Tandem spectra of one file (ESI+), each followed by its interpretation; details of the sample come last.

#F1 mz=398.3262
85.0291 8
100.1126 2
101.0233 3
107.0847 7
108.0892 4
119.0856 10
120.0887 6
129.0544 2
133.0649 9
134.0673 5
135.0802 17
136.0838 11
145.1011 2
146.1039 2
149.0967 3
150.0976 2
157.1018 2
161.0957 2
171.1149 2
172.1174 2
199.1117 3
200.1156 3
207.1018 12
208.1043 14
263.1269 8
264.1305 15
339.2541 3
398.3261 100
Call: Best ion formula, uncertain: C23H44NO4+. Retention 1.1 min.

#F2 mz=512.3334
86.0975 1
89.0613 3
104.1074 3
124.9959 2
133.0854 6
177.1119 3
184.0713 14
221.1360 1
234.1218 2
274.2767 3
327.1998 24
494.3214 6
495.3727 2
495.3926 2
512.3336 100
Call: Best ion formula, uncertain: C24H51NO8P+. A better scan would help confirm this. Retention 1.1 min.

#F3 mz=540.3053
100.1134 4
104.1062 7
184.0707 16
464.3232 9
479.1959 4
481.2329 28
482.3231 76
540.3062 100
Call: Best ion formula, uncertain: C26H48NNaO7P+. A better scan would help confirm this. Retention 1.2 min.

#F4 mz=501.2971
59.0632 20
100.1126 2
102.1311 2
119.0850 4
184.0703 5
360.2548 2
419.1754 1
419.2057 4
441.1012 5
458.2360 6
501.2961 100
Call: By mass alone: 119.0850 C9H11+, 100.1126 C6H14N+. Retention 1.2 min.

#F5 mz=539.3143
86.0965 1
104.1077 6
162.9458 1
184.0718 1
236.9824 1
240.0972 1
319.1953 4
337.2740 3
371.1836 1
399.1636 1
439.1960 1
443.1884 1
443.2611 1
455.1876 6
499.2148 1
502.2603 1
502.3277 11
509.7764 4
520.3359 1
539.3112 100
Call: By mass alone: 104.1077 C5H14NO+, 86.0965 C5H12N+. Possible markers: 104.1077 (choline). Retention 1.3 min.

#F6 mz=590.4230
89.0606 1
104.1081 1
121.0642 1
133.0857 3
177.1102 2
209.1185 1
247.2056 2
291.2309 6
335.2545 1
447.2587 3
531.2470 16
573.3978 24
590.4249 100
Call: Tentatively CCCCCCCCCc1ccc(OCCOCCOCCOCCOCCOCCOCCOCCO)cc1 or a related isomer (C31H56O9, [M+NH4]+). Likely class: Phenol ethers. Retention 1.4 min.
Ranked candidates for C31H56O9 [M+NH4]+: CCCCCCCCCc1ccc(OCCOCCOCCOCCOCCOCCOCCOCCO)cc1 43%; CCCCCCC(C)(C)c1ccc(OCCOCCOCCOCCOCCOCCOCCOCCO)cc1 11%; CCCCC(CCCC)c1ccc(OCCOCCOCCOCCOCCOCCOCCOCCO)cc1 4%; CCC(C)CCC(CC)c1ccc(OCCOCCOCCOCCOCCOCCOCCOCCO)cc1 4%; not listed 38%

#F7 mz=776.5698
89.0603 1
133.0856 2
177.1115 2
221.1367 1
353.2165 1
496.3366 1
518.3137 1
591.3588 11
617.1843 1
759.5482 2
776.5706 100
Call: Ion C38H82NO14+, likely [M+NH4]+ of C38H78O14; structure open. Likely class: Organooxygen compounds. Retention 1.5 min.
Ranked candidates for C38H78O14 [M+NH4]+: CCCCCCCCCCCCOCCOCCOCCOCCOCCOCCOCCOCCOCCOCCOCCOCCOCCO 21%; not listed 79%

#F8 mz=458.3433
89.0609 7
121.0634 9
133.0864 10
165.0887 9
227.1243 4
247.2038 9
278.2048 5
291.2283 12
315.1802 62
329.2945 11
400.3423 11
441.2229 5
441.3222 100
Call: By mass alone: 133.0864 C6H13O3+, 89.0609 C4H9O2+. Retention 1.5 min.

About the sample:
Organism or sample type: Rattus norvegicus
Study design: Plasma metabolomics of rats selected for high or low response to training (HRT, LRT) or high or low intrinsic running capacity (HCR, LCR). Aged rats were trained or left untrained, and young, mature and old animals were compared.
Sample metadata: treatment: untrained control; strain: low capacity runner (LCR); sex: Male; method: RP LC-QTOF; material: plasma; time: 4 week of age
Study: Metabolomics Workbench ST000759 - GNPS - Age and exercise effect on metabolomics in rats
